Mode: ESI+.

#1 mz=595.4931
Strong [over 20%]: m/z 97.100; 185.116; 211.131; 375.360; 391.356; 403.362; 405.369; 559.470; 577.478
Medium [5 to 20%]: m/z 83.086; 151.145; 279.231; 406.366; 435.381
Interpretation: Best ion formula, uncertain: C36H67O6+. (p = 0.64).
Peak formulas, by exact mass: 83.086 C6H11+ | 97.100 C7H13+ | 185.116 C10H17O3+ | 211.131 C12H19O3+ | 279.231 C18H31O2+ | 375.360 C26H47O+ | 391.356 C26H47O2+ | 435.381 C28H51O3+ | 559.470 C36H63O4+ | 577.478 C36H65O5+

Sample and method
Organism: Homo sapiens
Mass spectrometer: 6545 Q-TOF LC/MS
Dataset: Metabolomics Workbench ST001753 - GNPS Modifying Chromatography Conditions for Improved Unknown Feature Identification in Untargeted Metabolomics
Keywords: GNPS
